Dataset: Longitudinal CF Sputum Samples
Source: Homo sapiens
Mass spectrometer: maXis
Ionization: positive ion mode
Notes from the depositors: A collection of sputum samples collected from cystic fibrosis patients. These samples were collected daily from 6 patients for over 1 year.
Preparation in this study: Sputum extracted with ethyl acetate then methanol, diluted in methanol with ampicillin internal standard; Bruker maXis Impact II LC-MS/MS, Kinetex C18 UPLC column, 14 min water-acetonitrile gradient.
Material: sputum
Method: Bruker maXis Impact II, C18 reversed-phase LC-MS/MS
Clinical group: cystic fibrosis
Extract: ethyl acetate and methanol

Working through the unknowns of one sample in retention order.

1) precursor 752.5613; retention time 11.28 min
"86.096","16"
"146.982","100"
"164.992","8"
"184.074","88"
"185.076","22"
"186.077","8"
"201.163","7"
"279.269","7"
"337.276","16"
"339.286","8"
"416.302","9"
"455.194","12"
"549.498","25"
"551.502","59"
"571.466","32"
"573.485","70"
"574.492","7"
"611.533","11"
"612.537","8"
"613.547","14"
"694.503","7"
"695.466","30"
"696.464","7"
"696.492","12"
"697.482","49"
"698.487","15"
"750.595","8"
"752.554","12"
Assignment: Tentative composition C43H79NO7P+. A better scan would help confirm this.

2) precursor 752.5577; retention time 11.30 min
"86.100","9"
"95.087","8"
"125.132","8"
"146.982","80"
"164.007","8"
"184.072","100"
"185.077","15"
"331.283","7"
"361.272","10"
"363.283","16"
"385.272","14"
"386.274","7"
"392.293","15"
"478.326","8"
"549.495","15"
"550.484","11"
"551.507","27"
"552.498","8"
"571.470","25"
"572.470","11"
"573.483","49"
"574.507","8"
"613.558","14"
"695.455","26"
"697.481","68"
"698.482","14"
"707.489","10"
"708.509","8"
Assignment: Composition C43H79NO7P+; not identified further. A better scan would help confirm this.

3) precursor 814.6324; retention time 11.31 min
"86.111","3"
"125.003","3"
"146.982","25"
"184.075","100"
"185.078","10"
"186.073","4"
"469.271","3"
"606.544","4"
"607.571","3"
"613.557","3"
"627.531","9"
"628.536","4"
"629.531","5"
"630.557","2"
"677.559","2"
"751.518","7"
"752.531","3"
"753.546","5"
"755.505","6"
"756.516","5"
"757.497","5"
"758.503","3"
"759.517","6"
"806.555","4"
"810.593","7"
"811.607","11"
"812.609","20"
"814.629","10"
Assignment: Tentative composition C46H89NO8P+.

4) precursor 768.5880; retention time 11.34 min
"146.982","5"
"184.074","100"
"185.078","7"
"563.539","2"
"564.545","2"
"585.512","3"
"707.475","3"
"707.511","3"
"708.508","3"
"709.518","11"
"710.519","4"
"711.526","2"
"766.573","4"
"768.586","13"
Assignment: A weak lead: PC O-36:4, C44H82NO7P, [M+H]+. A better scan would help confirm this.
Assigned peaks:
  768.586 = precursor
  709.518 = C41H74O7P+ (loss of C3H9N)

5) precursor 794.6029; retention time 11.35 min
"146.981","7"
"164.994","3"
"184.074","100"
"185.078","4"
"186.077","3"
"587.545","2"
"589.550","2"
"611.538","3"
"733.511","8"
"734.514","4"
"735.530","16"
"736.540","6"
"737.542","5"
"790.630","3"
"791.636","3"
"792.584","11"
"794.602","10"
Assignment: Tentative composition C46H85NO7P+.
Assigned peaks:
  794.602 = precursor
  735.530 = C43H76O7P+ (loss of C3H9N)

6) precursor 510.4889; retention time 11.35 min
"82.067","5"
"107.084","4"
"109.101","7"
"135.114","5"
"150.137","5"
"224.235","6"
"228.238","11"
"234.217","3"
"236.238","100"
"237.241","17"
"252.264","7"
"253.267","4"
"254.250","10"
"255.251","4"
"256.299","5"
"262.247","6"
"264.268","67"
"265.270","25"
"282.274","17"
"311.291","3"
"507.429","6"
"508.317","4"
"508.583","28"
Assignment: A weak lead: Cer 32:1;O2, C32H63NO3, [M+H]+. A better scan would help confirm this.
Assigned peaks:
  264.268 = C18H34N+
  236.238 = C16H30N+
  109.101 = C8H13+

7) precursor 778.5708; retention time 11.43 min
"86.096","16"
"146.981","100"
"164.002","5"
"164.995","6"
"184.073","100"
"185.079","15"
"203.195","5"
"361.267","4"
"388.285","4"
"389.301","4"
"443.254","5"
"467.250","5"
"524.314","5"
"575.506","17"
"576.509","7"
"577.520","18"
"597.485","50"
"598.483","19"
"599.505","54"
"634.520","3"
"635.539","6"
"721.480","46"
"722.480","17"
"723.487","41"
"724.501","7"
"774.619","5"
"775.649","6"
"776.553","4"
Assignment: Tentative composition C45H81NO7P+. A better scan would help confirm this.
Assigned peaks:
  599.505 = C39H67O4+
  577.520 = C37H69O4+
  524.314 = C28H47NO6P+
  443.254 = C23H40O6P+
  164.995 = C4H6O5P+
  86.096 = C5H12N+

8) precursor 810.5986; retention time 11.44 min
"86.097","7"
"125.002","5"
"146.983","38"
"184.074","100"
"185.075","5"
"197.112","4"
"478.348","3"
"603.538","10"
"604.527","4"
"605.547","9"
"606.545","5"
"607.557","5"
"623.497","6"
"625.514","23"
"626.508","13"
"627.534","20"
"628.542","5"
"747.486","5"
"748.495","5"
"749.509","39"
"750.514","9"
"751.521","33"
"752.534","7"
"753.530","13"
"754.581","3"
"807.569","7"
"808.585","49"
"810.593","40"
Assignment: Probably PC 38:4, C46H84NO8P, as [M+H]+. A better scan would help confirm this.
Assigned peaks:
  810.593 = precursor
  753.530 = C42H76NO8P+•
  628.542 = C37H75NO4P+
  627.534 = C41H71O4+
  626.508 = C44H66O2+•
  625.514 = C34H74O7P+
  606.545 = C38H72NO4+
  86.097 = C5H12N+

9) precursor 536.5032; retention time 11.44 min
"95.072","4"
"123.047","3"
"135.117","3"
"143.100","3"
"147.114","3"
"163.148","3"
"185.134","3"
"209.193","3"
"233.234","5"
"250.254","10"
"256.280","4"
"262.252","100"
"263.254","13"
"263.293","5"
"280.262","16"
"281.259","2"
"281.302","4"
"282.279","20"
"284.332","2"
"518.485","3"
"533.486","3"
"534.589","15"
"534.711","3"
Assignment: A weak lead: Cer 34:2;O2, C34H65NO3, [M+H]+. A better scan would help confirm this.
Assigned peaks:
  282.279 = C18H36NO+
  262.252 = C18H32N+
  250.254 = C17H32N+

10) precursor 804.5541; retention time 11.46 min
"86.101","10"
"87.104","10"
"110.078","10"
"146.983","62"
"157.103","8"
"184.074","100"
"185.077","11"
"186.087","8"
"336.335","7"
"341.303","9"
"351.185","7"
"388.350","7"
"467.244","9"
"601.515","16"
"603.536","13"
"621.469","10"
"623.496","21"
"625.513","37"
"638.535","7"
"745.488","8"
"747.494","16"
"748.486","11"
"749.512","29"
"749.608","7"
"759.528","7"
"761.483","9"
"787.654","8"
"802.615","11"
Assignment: Tentative composition C46H79NO8P+. Class: Glycerophospholipids.
Assigned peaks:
  749.512 = C43H74O8P+ (loss of C3H5N)
  747.494 = C43H72O8P+ (loss of C3H7N)
  621.469 = C44H61O2+
  603.536 = C39H71O4+
  146.983 = C4H4O4P+

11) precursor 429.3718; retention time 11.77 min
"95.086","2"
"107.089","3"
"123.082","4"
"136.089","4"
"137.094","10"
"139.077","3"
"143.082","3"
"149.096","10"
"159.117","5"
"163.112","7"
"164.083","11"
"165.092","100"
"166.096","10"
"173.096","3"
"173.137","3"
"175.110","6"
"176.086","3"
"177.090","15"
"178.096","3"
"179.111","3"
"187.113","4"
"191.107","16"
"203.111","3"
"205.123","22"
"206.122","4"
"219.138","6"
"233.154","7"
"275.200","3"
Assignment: Ion C29H49O2+, likely [M+H]+ of C29H48O2; structure open.
Assigned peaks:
  233.154 = C15H21O2+
  219.138 = C14H19O2+
  205.123 = C13H17O2+
  191.107 = C12H15O2+
  177.090 = C11H13O2+
  165.092 = C10H13O2+
  164.083 = C10H12O2+•
  163.112 = C11H15O+
  159.117 = C12H15+
  149.096 = C10H13O+
Possible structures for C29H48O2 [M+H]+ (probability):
  C=C(C)CCCC(C)CCCC(C)CCCC1(C)CCc2c(C)c(O)c(C)c(C)c2O1: 0.30
  C=C(C)C(CCC(C)CCCC(C)C)CCC1(C)CCc2c(C)c(O)c(C)c(C)c2O1: 0.03
  not listed: 0.67

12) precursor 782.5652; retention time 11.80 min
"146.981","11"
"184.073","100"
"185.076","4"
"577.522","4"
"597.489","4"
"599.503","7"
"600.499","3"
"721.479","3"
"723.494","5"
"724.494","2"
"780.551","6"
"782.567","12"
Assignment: Tentative composition C44H81NO8P+. Class: Glycerophospholipids.
Assigned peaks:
  782.567 = precursor
  723.494 = C41H72O8P+ (loss of C3H9N)
  599.503 = C39H67O4+
  597.489 = C39H65O4+

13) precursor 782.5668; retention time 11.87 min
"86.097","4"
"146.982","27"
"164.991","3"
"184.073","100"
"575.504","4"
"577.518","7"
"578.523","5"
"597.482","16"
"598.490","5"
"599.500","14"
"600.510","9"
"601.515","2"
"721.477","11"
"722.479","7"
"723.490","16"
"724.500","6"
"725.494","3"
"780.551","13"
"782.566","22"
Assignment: Composition C42H82NNaO8P+; not identified further. A better scan would help confirm this.
Assigned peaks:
  782.566 = precursor
  599.500 = C37H68NaO4+
  146.982 = C2H5NaO4P+

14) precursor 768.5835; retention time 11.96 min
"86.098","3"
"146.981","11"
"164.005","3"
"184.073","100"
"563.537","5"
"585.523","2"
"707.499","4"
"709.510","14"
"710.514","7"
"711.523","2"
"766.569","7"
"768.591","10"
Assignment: Tentative composition C42H84NNaO7P+. A better scan would help confirm this.
Assigned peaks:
  768.591 = precursor
  563.537 = C35H72NaO3+
  146.981 = C2H5NaO4P+

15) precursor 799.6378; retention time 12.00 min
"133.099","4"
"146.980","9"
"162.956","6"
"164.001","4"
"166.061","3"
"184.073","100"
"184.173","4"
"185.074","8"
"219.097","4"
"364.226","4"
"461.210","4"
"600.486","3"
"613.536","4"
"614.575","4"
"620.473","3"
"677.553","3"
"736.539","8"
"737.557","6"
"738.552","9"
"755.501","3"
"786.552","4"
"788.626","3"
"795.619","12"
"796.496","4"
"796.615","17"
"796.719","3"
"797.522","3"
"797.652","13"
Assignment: A weak lead: PC O-38:3, C46H88NO7P, [M+H]+. The selected precursor is its M+1 isotope peak.
